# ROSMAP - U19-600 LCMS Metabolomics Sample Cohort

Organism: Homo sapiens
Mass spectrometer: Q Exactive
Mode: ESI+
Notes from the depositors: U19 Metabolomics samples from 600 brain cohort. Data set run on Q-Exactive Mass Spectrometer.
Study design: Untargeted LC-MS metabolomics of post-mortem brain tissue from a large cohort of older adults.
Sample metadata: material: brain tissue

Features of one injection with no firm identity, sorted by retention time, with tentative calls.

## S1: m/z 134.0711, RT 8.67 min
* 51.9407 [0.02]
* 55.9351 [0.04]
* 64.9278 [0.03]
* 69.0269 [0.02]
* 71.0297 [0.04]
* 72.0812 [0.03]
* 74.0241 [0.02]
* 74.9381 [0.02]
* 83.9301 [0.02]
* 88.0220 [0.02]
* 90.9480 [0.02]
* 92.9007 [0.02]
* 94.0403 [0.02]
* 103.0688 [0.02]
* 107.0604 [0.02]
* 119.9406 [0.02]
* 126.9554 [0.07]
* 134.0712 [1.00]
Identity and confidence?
Tentative composition C7H8N3+. The call may need more than this one scan.

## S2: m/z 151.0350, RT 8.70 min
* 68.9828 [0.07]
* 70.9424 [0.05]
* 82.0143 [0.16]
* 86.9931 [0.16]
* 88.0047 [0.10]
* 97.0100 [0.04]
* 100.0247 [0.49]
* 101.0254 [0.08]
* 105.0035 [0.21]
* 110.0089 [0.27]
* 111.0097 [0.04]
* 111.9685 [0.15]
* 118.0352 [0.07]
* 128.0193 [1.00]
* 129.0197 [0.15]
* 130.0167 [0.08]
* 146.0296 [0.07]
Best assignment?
Reads as magnesium adduct ion (MgC5H7N2O2+).

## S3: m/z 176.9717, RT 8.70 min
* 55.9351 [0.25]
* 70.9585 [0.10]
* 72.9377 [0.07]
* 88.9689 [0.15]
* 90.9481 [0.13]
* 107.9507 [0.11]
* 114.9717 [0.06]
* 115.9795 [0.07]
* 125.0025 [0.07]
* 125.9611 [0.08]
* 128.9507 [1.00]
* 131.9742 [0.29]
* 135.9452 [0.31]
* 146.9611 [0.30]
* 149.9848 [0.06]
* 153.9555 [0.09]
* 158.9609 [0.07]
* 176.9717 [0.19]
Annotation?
Likely inorganic or metal-containing ion.

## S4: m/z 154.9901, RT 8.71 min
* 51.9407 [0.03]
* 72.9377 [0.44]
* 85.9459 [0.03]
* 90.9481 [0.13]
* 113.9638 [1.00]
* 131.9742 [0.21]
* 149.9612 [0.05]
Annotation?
Likely inorganic or metal-containing ion.

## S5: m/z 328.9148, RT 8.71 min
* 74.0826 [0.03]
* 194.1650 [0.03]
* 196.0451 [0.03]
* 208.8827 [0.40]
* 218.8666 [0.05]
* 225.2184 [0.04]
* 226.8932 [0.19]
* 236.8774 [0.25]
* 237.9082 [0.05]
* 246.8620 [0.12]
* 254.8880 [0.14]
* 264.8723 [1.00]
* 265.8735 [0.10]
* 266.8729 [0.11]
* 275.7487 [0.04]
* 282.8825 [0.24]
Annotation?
Likely inorganic or metal-containing ion.

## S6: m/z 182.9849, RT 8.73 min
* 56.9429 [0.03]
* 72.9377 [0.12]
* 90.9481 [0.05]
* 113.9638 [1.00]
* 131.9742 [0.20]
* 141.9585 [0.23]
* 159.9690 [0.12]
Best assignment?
Likely inorganic or metal-containing ion.

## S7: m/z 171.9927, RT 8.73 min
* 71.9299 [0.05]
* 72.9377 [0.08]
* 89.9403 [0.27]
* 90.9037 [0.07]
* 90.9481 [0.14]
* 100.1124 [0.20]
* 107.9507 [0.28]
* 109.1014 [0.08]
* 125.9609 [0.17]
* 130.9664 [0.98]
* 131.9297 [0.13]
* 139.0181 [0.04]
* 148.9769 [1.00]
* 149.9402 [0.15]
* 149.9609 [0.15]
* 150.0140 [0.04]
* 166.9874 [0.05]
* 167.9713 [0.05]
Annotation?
Likely inorganic or metal-containing ion.

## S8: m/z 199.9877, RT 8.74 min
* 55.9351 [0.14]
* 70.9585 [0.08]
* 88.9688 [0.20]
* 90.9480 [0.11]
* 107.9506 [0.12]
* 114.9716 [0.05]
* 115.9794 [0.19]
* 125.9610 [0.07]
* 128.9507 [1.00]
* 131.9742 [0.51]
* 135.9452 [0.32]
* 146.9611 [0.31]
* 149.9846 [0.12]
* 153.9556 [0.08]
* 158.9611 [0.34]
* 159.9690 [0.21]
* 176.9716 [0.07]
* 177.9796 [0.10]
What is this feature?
Likely inorganic or metal-containing ion.

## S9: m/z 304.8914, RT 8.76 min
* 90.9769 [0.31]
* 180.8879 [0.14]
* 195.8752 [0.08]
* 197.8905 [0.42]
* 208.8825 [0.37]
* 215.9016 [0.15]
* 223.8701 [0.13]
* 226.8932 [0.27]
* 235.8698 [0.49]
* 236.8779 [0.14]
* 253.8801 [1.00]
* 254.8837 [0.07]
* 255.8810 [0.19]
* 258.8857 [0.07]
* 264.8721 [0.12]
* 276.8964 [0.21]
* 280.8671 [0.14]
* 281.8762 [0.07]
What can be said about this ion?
Likely inorganic or metal-containing ion.

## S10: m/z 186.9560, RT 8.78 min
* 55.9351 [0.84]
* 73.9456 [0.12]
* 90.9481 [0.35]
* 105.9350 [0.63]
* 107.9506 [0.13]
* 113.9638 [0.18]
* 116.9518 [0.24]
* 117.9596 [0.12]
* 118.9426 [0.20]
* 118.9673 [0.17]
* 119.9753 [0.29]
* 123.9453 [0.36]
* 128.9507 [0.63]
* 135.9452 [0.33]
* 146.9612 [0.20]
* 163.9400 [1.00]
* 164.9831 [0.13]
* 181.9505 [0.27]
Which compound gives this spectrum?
Likely inorganic or metal-containing ion.

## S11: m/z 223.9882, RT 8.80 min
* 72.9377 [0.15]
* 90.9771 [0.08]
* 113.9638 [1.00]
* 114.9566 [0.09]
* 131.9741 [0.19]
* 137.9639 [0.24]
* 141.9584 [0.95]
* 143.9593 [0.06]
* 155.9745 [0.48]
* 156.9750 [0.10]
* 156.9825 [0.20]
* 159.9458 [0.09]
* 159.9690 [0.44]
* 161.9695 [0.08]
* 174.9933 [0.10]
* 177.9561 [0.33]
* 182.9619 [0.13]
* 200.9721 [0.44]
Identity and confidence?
Likely inorganic or metal-containing ion.

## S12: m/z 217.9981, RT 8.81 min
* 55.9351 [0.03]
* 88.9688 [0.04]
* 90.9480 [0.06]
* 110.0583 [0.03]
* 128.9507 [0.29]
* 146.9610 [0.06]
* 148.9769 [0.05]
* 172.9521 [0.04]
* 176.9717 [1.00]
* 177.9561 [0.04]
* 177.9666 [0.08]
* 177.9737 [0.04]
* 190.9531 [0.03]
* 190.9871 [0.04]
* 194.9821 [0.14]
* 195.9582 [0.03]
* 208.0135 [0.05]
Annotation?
Likely inorganic or metal-containing ion.

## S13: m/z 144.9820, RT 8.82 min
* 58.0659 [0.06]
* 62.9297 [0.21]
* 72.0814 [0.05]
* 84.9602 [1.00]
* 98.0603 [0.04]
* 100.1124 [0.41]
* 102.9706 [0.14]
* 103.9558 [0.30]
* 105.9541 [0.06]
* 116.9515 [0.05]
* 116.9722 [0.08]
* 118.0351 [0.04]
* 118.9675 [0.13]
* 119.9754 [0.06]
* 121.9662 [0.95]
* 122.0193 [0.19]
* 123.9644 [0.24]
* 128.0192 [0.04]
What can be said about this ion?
Likely inorganic or metal-containing ion.

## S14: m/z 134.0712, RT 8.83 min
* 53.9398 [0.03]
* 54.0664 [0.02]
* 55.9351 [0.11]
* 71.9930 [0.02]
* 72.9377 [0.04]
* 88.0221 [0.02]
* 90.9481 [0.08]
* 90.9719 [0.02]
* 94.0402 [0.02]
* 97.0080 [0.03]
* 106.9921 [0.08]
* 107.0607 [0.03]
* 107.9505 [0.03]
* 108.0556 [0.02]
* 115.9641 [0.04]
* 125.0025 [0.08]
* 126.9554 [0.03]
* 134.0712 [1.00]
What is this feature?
Tentative composition C7H8N3+. The call may need more than this one scan.

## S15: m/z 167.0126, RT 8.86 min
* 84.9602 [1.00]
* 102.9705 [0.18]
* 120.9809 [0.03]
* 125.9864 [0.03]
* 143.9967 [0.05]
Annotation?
Likely inorganic or metal-containing ion.
